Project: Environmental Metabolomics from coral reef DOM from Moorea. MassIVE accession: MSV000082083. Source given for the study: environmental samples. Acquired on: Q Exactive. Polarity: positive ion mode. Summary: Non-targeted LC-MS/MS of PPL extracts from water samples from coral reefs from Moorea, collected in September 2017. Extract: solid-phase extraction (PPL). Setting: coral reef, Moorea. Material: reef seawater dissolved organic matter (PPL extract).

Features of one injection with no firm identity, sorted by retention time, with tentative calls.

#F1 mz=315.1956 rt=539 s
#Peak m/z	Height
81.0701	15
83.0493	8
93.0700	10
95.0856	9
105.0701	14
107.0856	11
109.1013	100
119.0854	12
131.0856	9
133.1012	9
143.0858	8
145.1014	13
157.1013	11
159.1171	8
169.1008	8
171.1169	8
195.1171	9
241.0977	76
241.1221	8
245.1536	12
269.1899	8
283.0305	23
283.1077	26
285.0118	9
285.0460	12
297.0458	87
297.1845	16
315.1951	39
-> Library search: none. No formula scored well. Small ions: 171.1169 C13H15+, 169.1008 C13H13+, 159.1171 C12H15+, 157.1013 C12H13+, 145.1014 C11H13+, 143.0858 C11H11+, 133.1012 C10H13+, 131.0856 C10H11+, 119.0854 C9H11+, 109.1013 C8H13+, 107.0856 C8H11+, 105.0701 C8H9+, 95.0856 C7H11+, 93.0700 C7H9+, 83.0493 C5H7O+, 81.0701 C6H9+.

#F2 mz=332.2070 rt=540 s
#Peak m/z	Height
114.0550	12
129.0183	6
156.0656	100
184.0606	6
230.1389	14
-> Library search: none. No formula scored well. Small ions: 156.0656 C7H10NO3+, 114.0550 C5H8NO2+.

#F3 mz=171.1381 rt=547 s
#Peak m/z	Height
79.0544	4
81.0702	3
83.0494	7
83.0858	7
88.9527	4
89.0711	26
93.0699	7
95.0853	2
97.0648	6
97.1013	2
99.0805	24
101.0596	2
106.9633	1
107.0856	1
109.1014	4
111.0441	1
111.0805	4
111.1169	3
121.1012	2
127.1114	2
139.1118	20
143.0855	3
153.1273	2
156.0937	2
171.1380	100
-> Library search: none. No formula scored well. Small ions: 153.1273 C10H17O+, 139.1118 C9H15O+, 111.1169 C8H15+, 111.0805 C7H11O+, 109.1014 C8H13+, 101.0596 C5H9O2+, 99.0805 C6H11O+, 97.1013 C7H13+, 97.0648 C6H9O+, 95.0853 C7H11+, 83.0858 C6H11+, 83.0494 C5H7O+, 81.0702 C6H9+.

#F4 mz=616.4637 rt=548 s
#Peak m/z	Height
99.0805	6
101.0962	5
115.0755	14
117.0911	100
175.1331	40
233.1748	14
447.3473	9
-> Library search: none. No formula scored well. Small ions: 117.0911 C6H13O2+, 115.0755 C6H11O2+, 101.0962 C6H13O+, 99.0805 C6H11O+.

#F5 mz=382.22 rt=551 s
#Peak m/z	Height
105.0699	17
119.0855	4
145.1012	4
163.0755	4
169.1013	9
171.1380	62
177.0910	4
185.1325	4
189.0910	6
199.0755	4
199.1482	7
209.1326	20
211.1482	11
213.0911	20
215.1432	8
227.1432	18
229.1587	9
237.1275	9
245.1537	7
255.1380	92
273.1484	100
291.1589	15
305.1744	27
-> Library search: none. No formula scored well. Small ions: 171.1380 C10H19O2+, 169.1013 C13H13+, 105.0699 C8H9+.

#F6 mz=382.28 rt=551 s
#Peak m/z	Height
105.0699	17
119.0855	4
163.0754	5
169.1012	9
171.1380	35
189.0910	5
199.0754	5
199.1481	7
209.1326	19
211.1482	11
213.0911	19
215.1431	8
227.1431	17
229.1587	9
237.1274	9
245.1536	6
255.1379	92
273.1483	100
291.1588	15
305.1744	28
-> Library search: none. No formula scored well. Small ions: 171.1380 C10H19O2+, 169.1012 C13H13+, 105.0699 C8H9+.

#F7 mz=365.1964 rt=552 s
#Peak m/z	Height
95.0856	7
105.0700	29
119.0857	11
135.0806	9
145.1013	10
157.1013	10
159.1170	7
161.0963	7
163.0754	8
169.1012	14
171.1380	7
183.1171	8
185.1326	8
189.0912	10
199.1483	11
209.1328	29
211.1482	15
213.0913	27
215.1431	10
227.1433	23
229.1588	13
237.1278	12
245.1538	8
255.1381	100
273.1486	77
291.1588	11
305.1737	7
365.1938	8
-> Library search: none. No formula scored well. Small ions: 171.1380 C10H19O2+, 169.1012 C13H13+, 159.1170 C12H15+, 157.1013 C12H13+, 145.1013 C11H13+, 135.0806 C9H11O+, 119.0857 C9H11+, 105.0700 C8H9+, 95.0856 C7H11+.

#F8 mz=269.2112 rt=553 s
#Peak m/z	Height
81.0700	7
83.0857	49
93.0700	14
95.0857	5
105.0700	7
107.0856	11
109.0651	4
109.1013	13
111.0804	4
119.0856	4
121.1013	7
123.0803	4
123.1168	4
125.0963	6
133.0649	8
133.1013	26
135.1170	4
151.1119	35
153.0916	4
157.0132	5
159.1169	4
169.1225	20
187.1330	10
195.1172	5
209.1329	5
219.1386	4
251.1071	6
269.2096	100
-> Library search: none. No formula scored well. Small ions: 169.1225 C10H17O2+, 153.0916 C9H13O2+, 151.1119 C10H15O+, 135.1170 C10H15+, 125.0963 C8H13O+, 123.1168 C9H15+, 123.0803 C8H11O+, 121.1013 C9H13+, 111.0804 C7H11O+, 109.1013 C8H13+, 109.0651 C7H9O+, 107.0856 C8H11+, 95.0857 C7H11+, 93.0700 C7H9+, 83.0857 C6H11+, 81.0700 C6H9+.
